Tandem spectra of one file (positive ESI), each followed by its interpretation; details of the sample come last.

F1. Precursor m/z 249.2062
picco 105.0700 int. 8.7 C8H9+ (loss of C5H20O4) / picco 107.0856 int. 18.4 C8H11+ (loss of C5H18O4) / picco 111.0442 int. 64.7 / picco 115.1118 int. 67.0 C7H15O+ (loss of C6H14O3) / picco 117.0911 int. 45.9 C6H13O2+ (loss of C7H16O2) / picco 119.0856 int. 12.4 C9H11+ (loss of C4H18O4) / picco 121.1012 int. 17.5 C9H13+ (loss of C4H16O4) / picco 123.0805 int. 78.1 C8H11O+ (loss of C5H18O3) / picco 133.1012 int. 15.0 C10H13+ (loss of C3H16O4) / picco 145.1012 int. 12.5 / picco 147.0805 int. 10.2 / picco 147.1169 int. 15.8 C11H15+ (loss of C2H14O4) / picco 161.1325 int. 17.2 C12H17+ (loss of CH12O4) / picco 173.1538 int. 44.1 C10H21O2+ (loss of C3H8O2) / picco 175.1116 int. 10.0 / picco 185.1326 int. 10.7 / picco 187.1482 int. 100.0 / picco 189.0911 int. 18.1 / picco 189.1273 int. 19.3 / picco 203.1434 int. 14.4 / picco 207.1381 int. 19.8 / picco 231.1383 int. 19.3
Assignment: C13H29O4+; most likely C13H28O4 as [M+H]+. No structure assigned. Eluted at 500 s.

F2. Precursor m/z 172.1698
picco 116.1069 int. 23.2 C6H14NO+ (loss of C4H8) / picco 130.1590 int. 23.1 C8H20N+ (loss of C2H2O) / picco 172.1695 int. 100.0 precursor
Assignment: C10H22NO+; most likely C10H21NO as [M+H]+. No structure assigned. Eluted at 503 s.
Possible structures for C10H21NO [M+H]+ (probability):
- N,N-Dibutylacetamide, CCCCN(CCCC)C(C)=O: 0.39
- other: 0.61

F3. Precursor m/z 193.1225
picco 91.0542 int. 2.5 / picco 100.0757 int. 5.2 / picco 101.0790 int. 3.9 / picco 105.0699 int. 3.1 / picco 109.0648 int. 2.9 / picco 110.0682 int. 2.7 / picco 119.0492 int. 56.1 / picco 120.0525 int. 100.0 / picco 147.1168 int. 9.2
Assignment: Ion formula C12H17O2+; adduct and structure open. Eluted at 503 s.

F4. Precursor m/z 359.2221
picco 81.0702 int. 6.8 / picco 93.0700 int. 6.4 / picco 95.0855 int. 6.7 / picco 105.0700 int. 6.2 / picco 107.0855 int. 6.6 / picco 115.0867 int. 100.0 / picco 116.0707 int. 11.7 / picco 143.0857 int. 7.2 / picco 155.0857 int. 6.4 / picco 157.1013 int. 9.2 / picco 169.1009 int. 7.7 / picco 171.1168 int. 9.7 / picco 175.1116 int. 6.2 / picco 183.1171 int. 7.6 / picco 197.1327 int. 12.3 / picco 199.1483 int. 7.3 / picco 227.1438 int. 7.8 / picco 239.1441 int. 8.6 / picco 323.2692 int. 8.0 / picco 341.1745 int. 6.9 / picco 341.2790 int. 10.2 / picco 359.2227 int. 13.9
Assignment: Ion formula C22H31O4+; adduct and structure open. Some main peaks are unassigned, so the spectrum may be mixed. Eluted at 504 s.

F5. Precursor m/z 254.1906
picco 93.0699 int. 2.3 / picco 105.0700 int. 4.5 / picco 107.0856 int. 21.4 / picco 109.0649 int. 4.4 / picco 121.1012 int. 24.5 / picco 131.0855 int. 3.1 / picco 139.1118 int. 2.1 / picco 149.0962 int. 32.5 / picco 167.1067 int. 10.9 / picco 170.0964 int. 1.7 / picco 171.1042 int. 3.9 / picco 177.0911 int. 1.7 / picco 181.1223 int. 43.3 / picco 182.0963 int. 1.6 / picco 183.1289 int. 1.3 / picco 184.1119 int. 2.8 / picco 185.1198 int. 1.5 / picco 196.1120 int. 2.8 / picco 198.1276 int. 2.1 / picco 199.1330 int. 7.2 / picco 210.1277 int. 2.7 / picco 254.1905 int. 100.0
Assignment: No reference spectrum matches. No confident formula. Low-mass fragments fit 131.0855 C10H11+, 121.1012 C9H13+, 107.0856 C8H11+, 105.0700 C8H9+, 93.0699 C7H9+. Eluted at 504 s.

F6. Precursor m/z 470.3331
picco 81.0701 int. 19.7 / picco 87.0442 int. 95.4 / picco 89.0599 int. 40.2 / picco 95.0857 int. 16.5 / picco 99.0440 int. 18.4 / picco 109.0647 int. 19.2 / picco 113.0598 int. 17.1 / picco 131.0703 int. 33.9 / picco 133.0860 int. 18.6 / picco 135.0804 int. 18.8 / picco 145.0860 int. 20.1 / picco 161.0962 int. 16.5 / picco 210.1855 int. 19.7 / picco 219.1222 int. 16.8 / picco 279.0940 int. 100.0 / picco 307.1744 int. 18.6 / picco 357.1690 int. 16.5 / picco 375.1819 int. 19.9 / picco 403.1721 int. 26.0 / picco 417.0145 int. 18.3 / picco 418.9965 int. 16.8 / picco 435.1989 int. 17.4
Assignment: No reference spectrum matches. No confident formula. Low-mass fragments fit 145.0860 C7H13O3+, 135.0804 C9H11O+, 133.0860 C6H13O3+, 131.0703 C6H11O3+, 113.0598 C6H9O2+, 109.0647 C7H9O+, 99.0440 C5H7O2+, 95.0857 C7H11+, 89.0599 C4H9O2+, 87.0442 C4H7O2+, 81.0701 C6H9+. Often a marker: 133.0860 (polyethylene glycol unit), 89.0599 (polyethylene glycol unit); isomers are possible. Eluted at 505 s.

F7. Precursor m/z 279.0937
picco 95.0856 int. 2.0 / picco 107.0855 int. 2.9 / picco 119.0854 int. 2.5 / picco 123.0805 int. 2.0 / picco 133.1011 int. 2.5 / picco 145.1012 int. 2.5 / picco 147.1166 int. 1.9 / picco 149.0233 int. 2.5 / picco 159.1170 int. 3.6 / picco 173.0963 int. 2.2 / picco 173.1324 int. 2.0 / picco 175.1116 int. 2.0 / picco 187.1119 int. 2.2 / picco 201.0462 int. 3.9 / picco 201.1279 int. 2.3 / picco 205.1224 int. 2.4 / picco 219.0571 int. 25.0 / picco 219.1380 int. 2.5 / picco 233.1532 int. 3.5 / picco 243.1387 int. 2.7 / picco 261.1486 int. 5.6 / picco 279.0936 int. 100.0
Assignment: Tentative composition C18H16OP+. Eluted at 507 s.

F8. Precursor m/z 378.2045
picco 107.0856 int. 24.3 C8H11+ / picco 109.1013 int. 21.5 C8H13+ / picco 121.1013 int. 18.4 C9H13+ / picco 133.1013 int. 17.6 C10H13+ / picco 135.0804 int. 25.2 C9H11O+ / picco 159.1170 int. 23.5 C12H15+ / picco 165.0912 int. 17.9 C10H13O2+ / picco 179.1066 int. 28.3 C11H15O2+ (loss of C7H18ClNO3) / picco 187.1118 int. 18.1 C13H15O+ (loss of C5H18ClNO4) / picco 205.1224 int. 34.9 C13H17O2+ (loss of C5H16ClNO3) / picco 233.1173 int. 25.2 / picco 235.1692 int. 25.2 C15H23O2+ (loss of C3H10ClNO3) / picco 243.1747 int. 26.2 C17H23O+ (loss of CH10ClNO4) / picco 251.1275 int. 19.3 / picco 261.1851 int. 38.6 C17H25O2+ (loss of CH8ClNO3) / picco 271.1699 int. 41.7 / picco 289.1801 int. 36.7 / picco 297.1617 int. 17.4 C17H26ClO2+ (loss of CH7NO3) / picco 307.1906 int. 29.1 / picco 325.1545 int. 27.5 / picco 343.1653 int. 100.0 / picco 361.1665 int. 23.5
Assignment: Tentative composition C18H33ClNO5+. Eluted at 509 s.

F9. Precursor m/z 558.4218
picco 87.0443 int. 19.3 C4H7O2+ / picco 89.0598 int. 8.1 C4H9O2+ / picco 97.0651 int. 3.9 / picco 99.0807 int. 6.2 C6H11O+ / picco 101.0963 int. 4.6 C6H13O+ / picco 111.1169 int. 2.5 / picco 113.0597 int. 3.6 / picco 115.0755 int. 16.3 C6H11O2+ / picco 117.0911 int. 100.0 C6H13O2+ / picco 131.0706 int. 5.5 C6H11O3+ / picco 133.0862 int. 5.3 C6H13O3+ / picco 175.1330 int. 41.3 C9H19O3+ / picco 233.1747 int. 16.3 C12H25O4+ / picco 291.2165 int. 3.1 / picco 395.2276 int. 2.2 / picco 447.3496 int. 2.4 / picco 541.3951 int. 3.1
Assignment: [M+NH4]+ of C27H56O10; best candidate, uncertain: PPG (9), CC(O)COC(C)COC(C)COC(C)COC(C)COC(C)COC(C)COC(C)COC(C)CO. Class: Organooxygen compounds. Eluted at 511 s.
Possible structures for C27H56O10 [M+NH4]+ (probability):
- PPG (9), CC(O)COC(C)COC(C)COC(C)COC(C)COC(C)COC(C)COC(C)COC(C)CO: 0.65
- other: 0.35

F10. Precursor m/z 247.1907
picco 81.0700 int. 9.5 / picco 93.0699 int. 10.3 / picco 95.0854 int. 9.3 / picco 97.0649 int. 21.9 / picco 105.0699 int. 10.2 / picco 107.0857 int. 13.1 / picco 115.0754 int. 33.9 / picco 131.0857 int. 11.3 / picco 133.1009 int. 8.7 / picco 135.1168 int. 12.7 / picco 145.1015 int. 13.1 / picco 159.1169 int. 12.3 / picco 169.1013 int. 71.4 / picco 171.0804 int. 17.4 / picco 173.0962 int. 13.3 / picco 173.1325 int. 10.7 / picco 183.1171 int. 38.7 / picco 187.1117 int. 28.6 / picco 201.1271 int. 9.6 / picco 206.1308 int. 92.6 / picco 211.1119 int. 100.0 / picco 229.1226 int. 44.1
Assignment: Ion formula C13H27O4+; adduct and structure open. A better scan would help confirm this. Some main peaks are unassigned, so the spectrum may be mixed. Eluted at 516 s.

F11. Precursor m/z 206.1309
picco 79.0545 int. 4.1 C6H7+ (loss of C4H14ClNO) / picco 81.0701 int. 10.6 C6H9+ (loss of C4H12ClNO) / picco 83.0493 int. 4.0 C5H7O+ (loss of C5H14ClN) / picco 83.0857 int. 12.9 C6H11+ (loss of C4H10ClNO) / picco 86.0602 int. 8.3 C4H8NO+ (loss of C6H13Cl) / picco 88.0758 int. 3.5 C4H10NO+ (loss of C6H11Cl) / picco 93.0700 int. 12.5 C7H9+ (loss of C3H12ClNO) / picco 95.0856 int. 13.3 C7H11+ (loss of C3H10ClNO) / picco 97.0649 int. 19.2 C6H9O+ (loss of C4H12ClN) / picco 100.0757 int. 18.6 C5H10NO+ (loss of C5H11Cl) / picco 107.0856 int. 17.6 C8H11+ (loss of C2H10ClNO) / picco 109.1013 int. 9.1 C8H13+ (loss of C2H8ClNO) / picco 111.0805 int. 9.7 C7H11O+ (loss of C3H10ClN) / picco 111.1169 int. 17.9 C8H15+ (loss of C2H6ClNO) / picco 114.0914 int. 12.8 C6H12NO+ (loss of C4H9Cl) / picco 122.0601 int. 5.6 / picco 128.1434 int. 4.7 C8H18N+ (loss of C2H3ClO) / picco 133.0648 int. 5.0 / picco 135.1168 int. 38.5 / picco 153.1275 int. 28.7 / picco 170.1540 int. 14.5 C10H20NO+ (loss of HCl) / picco 206.1307 int. 100.0 precursor
Assignment: Tentative composition C10H21ClNO+. Eluted at 516 s.

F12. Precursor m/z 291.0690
picco 79.0545 int. 8.8 C6H7+ / picco 81.0701 int. 6.0 C6H9+ / picco 95.0855 int. 6.4 C7H11+ (loss of C8H4O4S) / picco 97.1014 int. 6.5 / picco 105.0700 int. 11.1 C8H9+ (loss of C7H6O4S) / picco 107.0706 int. 5.9 / picco 109.0286 int. 28.0 C6H5O2+ (loss of C9H10O2S) / picco 111.0442 int. 19.5 C6H7O2+ (loss of C9H8O2S) / picco 121.0398 int. 32.7 / picco 134.0731 int. 5.8 / picco 145.1014 int. 6.4 C11H13+ (loss of C4H2O4S) / picco 149.0598 int. 6.6 C9H9O2+ (loss of C6H6O2S) / picco 156.9956 int. 100.0 C6H5O3S+ (loss of C9H10O) / picco 157.1014 int. 6.0 C12H13+ (loss of C3H2O4S) / picco 161.0710 int. 8.7 / picco 171.1171 int. 6.3 C13H15+ (loss of C2O4S) / picco 197.0268 int. 24.5 C9H9O3S+ (loss of C6H6O) / picco 231.1381 int. 6.7 / picco 268.0924 int. 6.6 / picco 273.1489 int. 9.0 / picco 273.1850 int. 7.1 / picco 291.0689 int. 75.3 precursor
Assignment: Tentatively 4-((4-(Allyloxy)phenyl)sulfonyl)phenol, C=CCOc1ccc(S(=O)(=O)c2ccc(O)cc2)cc1 or a related isomer (C15H14O4S, [M+H]+). Eluted at 519 s.
Possible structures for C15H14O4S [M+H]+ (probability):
- 4-((4-(Allyloxy)phenyl)sulfonyl)phenol, C=CCOc1ccc(S(=O)(=O)c2ccc(O)cc2)cc1: 0.18
- 4-(4-hydroxyphenyl)sulfonyl-2-prop-2-enylphenol, C=CCc1cc(S(=O)(=O)c2ccc(O)cc2)ccc1O: 0.10
- other: 0.72

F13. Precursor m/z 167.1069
picco 79.0544 int. 5.6 C6H7+ (loss of C4H8O2) / picco 81.0701 int. 4.7 C6H9+ (loss of C4H6O2) / picco 83.0493 int. 3.8 C5H7O+ (loss of C5H8O) / picco 84.9598 int. 22.5 / picco 91.0543 int. 1.1 C7H7+ (loss of C3H8O2) / picco 93.0335 int. 1.2 C6H5O+ (loss of C4H10O) / picco 93.0699 int. 5.5 C7H9+ (loss of C3H6O2) / picco 95.0492 int. 1.0 C6H7O+ (loss of C4H8O) / picco 97.0285 int. 10.3 C5H5O2+ (loss of C5H10) / picco 97.0648 int. 1.2 C6H9O+ (loss of C4H6O) / picco 102.9703 int. 3.7 / picco 107.0491 int. 2.8 C7H7O+ (loss of C3H8O) / picco 107.0855 int. 5.2 C8H11+ (loss of C2H4O2) / picco 111.0440 int. 1.6 C6H7O2+ (loss of C4H8) / picco 120.9808 int. 1.3 / picco 121.1011 int. 3.1 C9H13+ (loss of CH2O2) / picco 131.0855 int. 1.6 C10H11+ (loss of 2 H2O) / picco 135.0804 int. 3.5 C9H11O+ (loss of CH4O) / picco 139.1118 int. 1.0 C9H15O+ (loss of CO) / picco 143.9970 int. 1.3 / picco 149.0963 int. 1.4 C10H13O+ (loss of H2O) / picco 167.1067 int. 100.0 precursor
Assignment: Ion formula C10H15O2+; adduct and structure open. Eluted at 519 s.
Possible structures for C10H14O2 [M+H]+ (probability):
- 6-Pentyl-2H-pyran-2-one, CCCCCc1cccc(=O)o1: 0.27
- other: 0.73

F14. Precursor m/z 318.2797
picco 81.0701 int. 2.3 C6H9+ / picco 85.1014 int. 4.0 C6H13+ / picco 91.0544 int. 47.0 C7H7+ / picco 93.0699 int. 1.5 / picco 95.0857 int. 3.6 C7H11+ / picco 109.0648 int. 1.4 / picco 109.1016 int. 2.5 C8H13+ / picco 111.0805 int. 1.6 / picco 113.0962 int. 6.9 C7H13O+ / picco 121.1012 int. 1.7 / picco 127.0754 int. 2.6 / picco 145.1012 int. 1.5 / picco 183.1745 int. 7.7 C12H23O+ (loss of C9H13N) / picco 191.1063 int. 1.7 / picco 219.1382 int. 1.8 / picco 226.2168 int. 30.2 C14H28NO+ (loss of C7H8) / picco 241.1439 int. 1.4 / picco 269.1388 int. 3.1 / picco 300.1655 int. 2.0 / picco 300.2026 int. 1.6 / picco 301.1442 int. 1.4 / picco 318.2795 int. 100.0 precursor
Assignment: C21H36NO+; most likely C21H36NO as [M]+. No structure assigned. Class: Benzene and substituted derivatives. Eluted at 519 s.
Possible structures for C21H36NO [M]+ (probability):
- CCCCCCC(=O)CCCCC[N+](C)(C)Cc1ccccc1 (in silico): 0.18
- other: 0.82

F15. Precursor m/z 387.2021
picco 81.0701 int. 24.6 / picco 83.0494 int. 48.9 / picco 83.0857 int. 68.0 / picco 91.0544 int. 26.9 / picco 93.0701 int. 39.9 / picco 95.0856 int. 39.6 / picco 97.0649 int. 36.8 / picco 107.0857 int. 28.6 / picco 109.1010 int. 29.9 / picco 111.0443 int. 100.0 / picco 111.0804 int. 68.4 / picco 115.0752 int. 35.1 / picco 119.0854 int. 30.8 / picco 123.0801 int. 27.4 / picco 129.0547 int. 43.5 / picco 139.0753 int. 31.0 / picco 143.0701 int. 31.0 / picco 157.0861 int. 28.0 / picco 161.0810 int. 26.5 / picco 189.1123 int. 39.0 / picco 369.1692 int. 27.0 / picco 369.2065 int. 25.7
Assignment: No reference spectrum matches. Candidate ion formulas, none certain: C19H31O8+ (96% of fragment height). Assuming C19H31O8+: main product ions: 189.1123 C9H17O4+, 161.0810 C7H13O4+, 157.0861 C8H13O3+, 143.0701 C7H11O3+, 139.0753 C8H11O2+, 129.0547 C6H9O3+, 123.0801 C8H11O+, 119.0854 C9H11+, 115.0752 C6H11O2+, 111.0804 C7H11O+, 111.0443 C6H7O2+, 109.1010 C8H13+, 107.0857 C8H11+, 97.0649 C6H9O+, 95.0856 C7H11+, 93.0701 C7H9+, 91.0544 C7H7+, 83.0857 C6H11+, 83.0494 C5H7O+, 81.0701 C6H9+. Eluted at 522 s.

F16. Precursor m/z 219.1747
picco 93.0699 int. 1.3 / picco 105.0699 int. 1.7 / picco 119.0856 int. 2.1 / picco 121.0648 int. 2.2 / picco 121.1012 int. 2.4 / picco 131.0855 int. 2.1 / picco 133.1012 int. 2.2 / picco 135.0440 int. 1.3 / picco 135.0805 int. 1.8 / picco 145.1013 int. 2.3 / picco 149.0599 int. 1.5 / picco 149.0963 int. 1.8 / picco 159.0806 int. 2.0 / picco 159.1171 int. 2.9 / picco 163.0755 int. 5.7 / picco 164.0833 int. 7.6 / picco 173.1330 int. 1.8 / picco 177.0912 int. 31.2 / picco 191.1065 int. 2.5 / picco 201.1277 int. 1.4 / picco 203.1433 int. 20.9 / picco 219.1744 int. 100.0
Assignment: Ion formula C15H23O+; adduct and structure open. Eluted at 522 s.

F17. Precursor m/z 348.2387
picco 81.0701 int. 7.0 C6H9+ / picco 91.0545 int. 7.1 C7H7+ / picco 93.0700 int. 6.5 C7H9+ / picco 95.0856 int. 7.6 C7H11+ / picco 99.0441 int. 5.4 C5H7O2+ / picco 107.0858 int. 6.0 C8H11+ / picco 109.1012 int. 6.1 C8H13+ / picco 113.0960 int. 11.6 C7H13O+ / picco 114.0551 int. 13.2 C5H8NO2+ / picco 119.0855 int. 7.2 C9H11+ / picco 133.1014 int. 6.0 C10H13+ / picco 169.0861 int. 7.2 C9H13O3+ (loss of C8H21NO3) / picco 186.0762 int. 100.0 C8H12NO4+ (loss of C9H22O2) / picco 186.1494 int. 10.1 C10H20NO2+ (loss of C7H14O4) / picco 232.1546 int. 5.6 C11H22NO4+ (loss of C6H12O2) / picco 242.1390 int. 51.2 / picco 244.1551 int. 16.9 C12H22NO4+ (loss of C5H12O2) / picco 260.1502 int. 9.8 C12H22NO5+ (loss of C5H12O) / picco 274.1655 int. 10.3 C13H24NO5+ (loss of C4H10O) / picco 288.2173 int. 51.8 C15H30NO4+ (loss of C2H4O2) / picco 313.1811 int. 6.7 / picco 330.2076 int. 10.6
Assignment: Tentative composition C17H34NO6+. Eluted at 524 s.

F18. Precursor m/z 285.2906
picco 81.0701 int. 2.8 / picco 83.0857 int. 3.4 / picco 95.0856 int. 4.4 C7H11+ (loss of C10H26N2O) / picco 107.0856 int. 4.6 C8H11+ (loss of C9H26N2O) / picco 109.0648 int. 2.6 / picco 109.1012 int. 3.6 / picco 121.1012 int. 2.8 / picco 123.0439 int. 2.4 / picco 133.1013 int. 2.7 / picco 147.1171 int. 2.2 / picco 149.0962 int. 2.4 / picco 157.1015 int. 2.3 / picco 167.1068 int. 13.5 / picco 175.1117 int. 3.6 / picco 183.1745 int. 2.9 / picco 189.1276 int. 2.1 / picco 203.1068 int. 2.7 / picco 207.1379 int. 2.4 / picco 235.1327 int. 2.0 / picco 240.2324 int. 100.0 C15H30NO+ (loss of C2H7N) / picco 253.1437 int. 3.4 / picco 285.2903 int. 51.8 precursor
Assignment: Likely N-[3-(Dimethylamino)propyl]dodecanamide, CCCCCCCCCCCC(=O)NCCCN(C)C or a close isomer (C17H36N2O, [M+H]+). Eluted at 525 s.
Possible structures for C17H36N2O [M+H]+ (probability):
- N-[3-(Dimethylamino)propyl]dodecanamide, CCCCCCCCCCCC(=O)NCCCN(C)C: 0.73
- other: 0.27

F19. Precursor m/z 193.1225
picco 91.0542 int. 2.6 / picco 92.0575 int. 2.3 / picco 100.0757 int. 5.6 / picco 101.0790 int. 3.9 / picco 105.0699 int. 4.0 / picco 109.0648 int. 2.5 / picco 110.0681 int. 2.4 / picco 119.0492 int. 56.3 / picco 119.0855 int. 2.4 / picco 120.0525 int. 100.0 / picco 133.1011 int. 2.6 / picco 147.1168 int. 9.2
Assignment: Ion formula C12H17O2+; adduct and structure open. Eluted at 527 s.

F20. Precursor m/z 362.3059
picco 91.0543 int. 36.4 C7H7+ / picco 95.0854 int. 3.9 C7H11+ / picco 107.0855 int. 4.4 C8H11+ / picco 109.1010 int. 4.4 C8H13+ / picco 112.0758 int. 4.3 C6H10NO+ / picco 115.0391 int. 9.0 / picco 119.0855 int. 3.5 C9H11+ / picco 121.1013 int. 4.3 C9H13+ / picco 165.0907 int. 4.2 C10H13O2+ (loss of C13H27N) / picco 167.1069 int. 3.7 C10H15O2+ (loss of C13H25N) / picco 199.1329 int. 3.5 / picco 203.1072 int. 4.7 / picco 205.1224 int. 3.5 C13H17O2+ (loss of C10H23N) / picco 235.1324 int. 4.9 / picco 249.1104 int. 4.2 / picco 270.0094 int. 4.1 / picco 270.2431 int. 22.4 C16H32NO2+ (loss of C7H8) / picco 281.1348 int. 4.1 / picco 327.1593 int. 4.2 / picco 330.1731 int. 3.4 / picco 345.1694 int. 5.2 / picco 362.3060 int. 100.0 precursor
Assignment: Tentative composition C23H40NO2+. Eluted at 529 s.

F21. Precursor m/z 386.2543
picco 87.0442 int. 32.9 C4H7O2+ / picco 89.0600 int. 2.9 / picco 95.0856 int. 3.8 / picco 107.0856 int. 3.5 / picco 109.1012 int. 2.6 / picco 119.0858 int. 2.8 / picco 121.0648 int. 28.5 C8H9O+ / picco 121.1008 int. 3.0 / picco 133.0861 int. 3.1 / picco 133.1010 int. 3.1 / picco 163.0753 int. 11.1 C10H11O2+ / picco 177.1275 int. 52.2 C12H17O+ from *Cc1cc(C)c(O)c(C(C)(C)C)c1 / picco 207.1017 int. 100.0 C12H15O3+ (loss of C8H21NO3) / picco 219.1381 int. 2.9 / picco 259.1329 int. 2.9 / picco 263.1643 int. 21.8 / picco 273.1485 int. 2.9 / picco 291.1590 int. 3.1 / picco 313.1646 int. 14.5 C16H25O6+ from *c1cc(CCC(=O)OCCOCCOCCO)cc(C)c1O / picco 319.1542 int. 3.6 / picco 333.2061 int. 3.0 / picco 337.1644 int. 4.0
Assignment: Likely Cc1cc(CCC(=O)OCCOCCOCCO)cc(C(C)(C)C)c1O (C20H32O6, [M+NH4]+). Class: Benzene and substituted derivatives. Eluted at 531 s.
Possible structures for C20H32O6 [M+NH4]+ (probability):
- Cc1cc(CCC(=O)OCCOCCOCCO)cc(C(C)(C)C)c1O: 0.78
- other: 0.22

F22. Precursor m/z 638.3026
picco 81.0703 int. 4.7 C6H9+ / picco 87.0441 int. 20.8 C4H7O2+ / picco 91.0544 int. 4.6 C7H7+ / picco 93.0700 int. 4.4 C7H9+ / picco 95.0488 int. 3.8 / picco 95.0857 int. 4.0 C7H11+ / picco 99.0440 int. 4.7 C5H7O2+ / picco 119.0859 int. 3.4 / picco 123.0805 int. 5.0 C8H11O+ / picco 131.0858 int. 3.2 / picco 145.1015 int. 3.1 / picco 155.0702 int. 100.0 C8H11O3+ / picco 173.0812 int. 18.0 C8H13O4+ / picco 179.1069 int. 3.2 / picco 191.0917 int. 8.8 C8H15O5+ / picco 192.1367 int. 3.1 / picco 241.1054 int. 14.1 / picco 259.1181 int. 29.4 C12H19O6+ / picco 268.2035 int. 3.2 / picco 277.1283 int. 7.2 C12H21O7+ / picco 345.1548 int. 11.0 C16H25O8+ / picco 363.1651 int. 3.2
Assignment: Likely CC(O)CC(=O)OC(C)CC(=O)OC(C)CC(=O)OC(C)CC(=O)OC(C)CC(=O)OC(C)CC(=O)OC(C)CC(=O)O (C28H44O15, [M+NH4]+). Class: Carboxylic acids and derivatives. Eluted at 531 s.
Possible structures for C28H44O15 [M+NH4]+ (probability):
- CC(O)CC(=O)OC(C)CC(=O)OC(C)CC(=O)OC(C)CC(=O)OC(C)CC(=O)OC(C)CC(=O)OC(C)CC(=O)O: 0.73
- other: 0.27

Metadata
Source given for the study: environmental samples
MS platform: Q Exactive
Study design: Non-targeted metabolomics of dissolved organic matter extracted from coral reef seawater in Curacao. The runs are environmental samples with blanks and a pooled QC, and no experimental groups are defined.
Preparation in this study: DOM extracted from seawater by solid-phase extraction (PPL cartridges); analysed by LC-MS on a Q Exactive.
Extract: solid-phase extraction (PPL)
Material: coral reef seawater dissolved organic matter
Method: Q Exactive LC-MS
Setting: coral reef
Title: DOM - Curacao Coral Reef
Tags: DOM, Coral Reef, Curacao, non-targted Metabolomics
